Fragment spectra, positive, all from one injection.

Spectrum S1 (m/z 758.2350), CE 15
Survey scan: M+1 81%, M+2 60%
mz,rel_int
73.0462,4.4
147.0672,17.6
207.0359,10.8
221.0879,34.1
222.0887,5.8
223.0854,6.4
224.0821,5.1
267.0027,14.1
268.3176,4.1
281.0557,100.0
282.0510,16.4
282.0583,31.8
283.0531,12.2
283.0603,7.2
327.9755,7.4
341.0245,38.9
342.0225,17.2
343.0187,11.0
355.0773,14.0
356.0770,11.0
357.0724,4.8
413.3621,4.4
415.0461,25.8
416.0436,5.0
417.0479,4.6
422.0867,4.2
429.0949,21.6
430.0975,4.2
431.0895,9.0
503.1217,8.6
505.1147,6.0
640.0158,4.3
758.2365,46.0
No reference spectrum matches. No confident formula. Retention time: 8.1 min.

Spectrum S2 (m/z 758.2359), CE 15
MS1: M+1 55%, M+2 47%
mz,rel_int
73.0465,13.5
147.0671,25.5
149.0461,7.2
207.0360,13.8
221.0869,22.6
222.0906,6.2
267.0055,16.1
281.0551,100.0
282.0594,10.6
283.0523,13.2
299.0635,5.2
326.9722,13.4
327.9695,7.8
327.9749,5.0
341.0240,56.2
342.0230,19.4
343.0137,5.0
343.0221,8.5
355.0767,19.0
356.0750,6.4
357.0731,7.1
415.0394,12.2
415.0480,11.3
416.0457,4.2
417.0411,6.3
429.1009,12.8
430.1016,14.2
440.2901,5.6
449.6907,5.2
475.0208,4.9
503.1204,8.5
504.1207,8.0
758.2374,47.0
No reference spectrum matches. Ranked ion formulas (unconfirmed): C29H44NO22+ (96% of fragment height). Retention time: 8.1 min.

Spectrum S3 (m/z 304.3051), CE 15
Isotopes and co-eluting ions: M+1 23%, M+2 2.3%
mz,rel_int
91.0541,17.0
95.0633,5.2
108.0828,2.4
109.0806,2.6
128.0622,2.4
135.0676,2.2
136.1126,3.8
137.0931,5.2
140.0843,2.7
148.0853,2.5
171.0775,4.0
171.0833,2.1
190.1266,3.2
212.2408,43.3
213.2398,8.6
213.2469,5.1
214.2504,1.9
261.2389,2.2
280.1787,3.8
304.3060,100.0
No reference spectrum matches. No confident formula. Neutral losses: C3H9NO2 to 213.2398. Retention time: 8.1 min.

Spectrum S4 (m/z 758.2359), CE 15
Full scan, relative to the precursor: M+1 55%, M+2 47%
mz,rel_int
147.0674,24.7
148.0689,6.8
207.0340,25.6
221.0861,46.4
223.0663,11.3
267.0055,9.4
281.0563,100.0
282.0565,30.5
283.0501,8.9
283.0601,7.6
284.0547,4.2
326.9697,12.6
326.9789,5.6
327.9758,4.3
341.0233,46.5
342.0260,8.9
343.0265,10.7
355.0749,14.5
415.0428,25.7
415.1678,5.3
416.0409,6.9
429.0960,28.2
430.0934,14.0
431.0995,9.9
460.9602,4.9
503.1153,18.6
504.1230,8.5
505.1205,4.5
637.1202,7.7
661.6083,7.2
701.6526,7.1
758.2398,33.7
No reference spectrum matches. Ranked ion formulas (unconfirmed): C40H41NO12P+ (100% of fragment height). Retention time: 8.1 min.

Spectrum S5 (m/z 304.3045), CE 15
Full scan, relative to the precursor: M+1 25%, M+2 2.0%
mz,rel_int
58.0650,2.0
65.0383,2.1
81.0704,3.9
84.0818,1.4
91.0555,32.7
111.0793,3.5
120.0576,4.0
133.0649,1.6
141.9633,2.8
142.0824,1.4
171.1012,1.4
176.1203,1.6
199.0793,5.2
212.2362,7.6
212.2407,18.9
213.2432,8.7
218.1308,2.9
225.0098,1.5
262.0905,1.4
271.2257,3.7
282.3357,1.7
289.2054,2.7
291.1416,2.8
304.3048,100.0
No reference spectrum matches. No confident formula. Small ions: 81.0704 C6H9+, 58.0650 C3H8N+. Retention time: 8.2 min.

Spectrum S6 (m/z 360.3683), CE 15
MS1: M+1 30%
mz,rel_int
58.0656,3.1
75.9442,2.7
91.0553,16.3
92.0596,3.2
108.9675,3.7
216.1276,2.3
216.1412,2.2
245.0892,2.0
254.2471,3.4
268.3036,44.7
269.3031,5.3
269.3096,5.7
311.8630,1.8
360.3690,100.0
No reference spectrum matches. No confident formula. Neutral losses: C3H9NO2 to 269.3031. Small ions: 58.0656 C3H8N+. Retention time: 8.2 min.

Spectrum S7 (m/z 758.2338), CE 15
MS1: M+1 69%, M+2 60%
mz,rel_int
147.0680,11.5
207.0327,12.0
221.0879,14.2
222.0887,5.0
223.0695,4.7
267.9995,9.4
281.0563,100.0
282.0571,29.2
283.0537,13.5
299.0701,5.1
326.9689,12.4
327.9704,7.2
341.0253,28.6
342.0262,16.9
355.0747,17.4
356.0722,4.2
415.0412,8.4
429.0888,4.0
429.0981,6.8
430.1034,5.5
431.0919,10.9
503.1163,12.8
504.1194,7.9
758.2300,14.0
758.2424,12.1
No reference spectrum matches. Ranked ion formulas (unconfirmed): C29H44NO22+ (100% of fragment height). Retention time: 8.2 min.

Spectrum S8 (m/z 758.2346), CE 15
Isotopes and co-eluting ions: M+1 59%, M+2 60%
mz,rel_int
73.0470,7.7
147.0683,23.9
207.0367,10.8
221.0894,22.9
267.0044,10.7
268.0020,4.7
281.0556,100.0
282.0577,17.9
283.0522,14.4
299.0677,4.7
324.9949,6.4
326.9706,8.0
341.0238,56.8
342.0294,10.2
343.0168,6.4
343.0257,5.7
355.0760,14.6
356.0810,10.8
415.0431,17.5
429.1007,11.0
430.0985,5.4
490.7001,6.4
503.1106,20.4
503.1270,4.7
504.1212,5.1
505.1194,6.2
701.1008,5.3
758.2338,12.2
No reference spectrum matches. Ranked ion formulas (unconfirmed): C29H44NO22+ (93% of fragment height). Retention time: 8.3 min.

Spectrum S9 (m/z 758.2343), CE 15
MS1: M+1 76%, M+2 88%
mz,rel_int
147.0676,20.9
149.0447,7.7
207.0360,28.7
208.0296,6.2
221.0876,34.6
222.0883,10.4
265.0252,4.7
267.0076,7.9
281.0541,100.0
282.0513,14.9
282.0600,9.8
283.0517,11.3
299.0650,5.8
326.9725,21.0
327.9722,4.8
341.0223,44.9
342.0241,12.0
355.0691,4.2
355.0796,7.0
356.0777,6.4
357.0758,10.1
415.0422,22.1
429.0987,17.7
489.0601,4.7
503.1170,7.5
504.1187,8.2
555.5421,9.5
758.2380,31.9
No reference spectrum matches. Ranked ion formulas (unconfirmed): C47H36NO9+ (96% of fragment height). Retention time: 8.3 min.

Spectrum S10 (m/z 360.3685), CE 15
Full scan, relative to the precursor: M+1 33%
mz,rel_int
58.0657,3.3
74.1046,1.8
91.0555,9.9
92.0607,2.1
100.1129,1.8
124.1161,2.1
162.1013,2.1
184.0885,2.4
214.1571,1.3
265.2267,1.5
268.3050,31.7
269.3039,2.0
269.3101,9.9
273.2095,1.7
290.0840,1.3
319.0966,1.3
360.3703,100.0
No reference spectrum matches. No confident formula. Small ions: 100.1129 C6H14N+, 58.0657 C3H8N+. Retention time: 8.3 min.

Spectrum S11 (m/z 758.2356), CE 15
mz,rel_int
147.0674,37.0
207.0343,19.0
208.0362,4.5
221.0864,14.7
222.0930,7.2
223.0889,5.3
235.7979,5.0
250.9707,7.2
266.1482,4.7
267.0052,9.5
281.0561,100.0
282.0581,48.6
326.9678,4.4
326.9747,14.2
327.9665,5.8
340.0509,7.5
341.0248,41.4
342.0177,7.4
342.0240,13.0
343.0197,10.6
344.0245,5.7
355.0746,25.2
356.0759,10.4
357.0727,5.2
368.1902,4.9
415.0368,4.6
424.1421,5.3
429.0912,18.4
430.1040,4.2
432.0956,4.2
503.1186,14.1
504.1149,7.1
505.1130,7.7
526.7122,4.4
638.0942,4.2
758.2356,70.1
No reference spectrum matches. No confident formula. Retention time: 8.3 min.

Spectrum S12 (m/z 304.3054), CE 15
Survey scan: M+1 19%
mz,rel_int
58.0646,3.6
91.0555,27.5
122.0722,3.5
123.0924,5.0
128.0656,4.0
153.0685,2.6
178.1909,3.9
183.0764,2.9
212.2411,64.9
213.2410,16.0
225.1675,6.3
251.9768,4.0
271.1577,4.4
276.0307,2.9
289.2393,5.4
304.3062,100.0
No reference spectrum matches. No confident formula. Neutral losses: C3H9NO2 to 213.2410. Small ions: 58.0646 C3H8N+. Retention time: 8.4 min.

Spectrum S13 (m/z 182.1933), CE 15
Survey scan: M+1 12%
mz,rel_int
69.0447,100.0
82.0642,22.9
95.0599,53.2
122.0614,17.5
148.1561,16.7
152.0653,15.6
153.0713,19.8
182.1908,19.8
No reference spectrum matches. No confident formula. Retention time: 8.4 min.

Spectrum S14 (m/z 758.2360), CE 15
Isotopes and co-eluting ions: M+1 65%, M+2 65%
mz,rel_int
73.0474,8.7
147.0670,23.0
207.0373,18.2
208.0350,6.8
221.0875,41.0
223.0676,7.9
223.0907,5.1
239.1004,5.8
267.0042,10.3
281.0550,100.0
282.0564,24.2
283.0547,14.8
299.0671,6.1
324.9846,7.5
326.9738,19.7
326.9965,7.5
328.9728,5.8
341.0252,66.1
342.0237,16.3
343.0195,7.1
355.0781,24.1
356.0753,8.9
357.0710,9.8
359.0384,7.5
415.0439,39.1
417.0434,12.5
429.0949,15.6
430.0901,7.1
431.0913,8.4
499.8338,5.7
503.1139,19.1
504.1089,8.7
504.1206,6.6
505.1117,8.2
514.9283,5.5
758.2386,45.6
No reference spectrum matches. Ranked ion formulas (unconfirmed): C47H36NO9+ (97% of fragment height). Retention time: 8.4 min.

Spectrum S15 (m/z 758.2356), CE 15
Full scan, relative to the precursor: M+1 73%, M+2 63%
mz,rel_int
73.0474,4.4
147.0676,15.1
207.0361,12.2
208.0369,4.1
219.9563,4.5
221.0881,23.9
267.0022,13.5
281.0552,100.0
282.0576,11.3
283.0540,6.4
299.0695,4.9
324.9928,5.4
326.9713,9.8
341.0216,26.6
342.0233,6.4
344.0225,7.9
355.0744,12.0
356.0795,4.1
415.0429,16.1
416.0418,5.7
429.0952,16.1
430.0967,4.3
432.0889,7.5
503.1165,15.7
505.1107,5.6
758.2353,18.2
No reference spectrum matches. No confident formula. Retention time: 8.5 min.

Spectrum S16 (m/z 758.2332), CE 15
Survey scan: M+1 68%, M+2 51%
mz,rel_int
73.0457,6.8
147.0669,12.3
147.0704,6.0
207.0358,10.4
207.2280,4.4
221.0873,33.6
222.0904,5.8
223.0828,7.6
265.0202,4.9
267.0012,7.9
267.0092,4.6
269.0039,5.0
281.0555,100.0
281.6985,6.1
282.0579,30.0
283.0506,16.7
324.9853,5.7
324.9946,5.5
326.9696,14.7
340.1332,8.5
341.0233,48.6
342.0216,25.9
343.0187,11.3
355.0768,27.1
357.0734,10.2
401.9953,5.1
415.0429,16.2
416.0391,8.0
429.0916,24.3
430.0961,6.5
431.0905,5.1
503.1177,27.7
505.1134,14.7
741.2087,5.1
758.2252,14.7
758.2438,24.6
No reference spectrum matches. Ranked ion formulas (unconfirmed): C29H44NO22+ (100% of fragment height); C42H36N3O11+ (100% of fragment height). Retention time: 8.5 min.

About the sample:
Acquired on: Waters SYNAPT G2-S
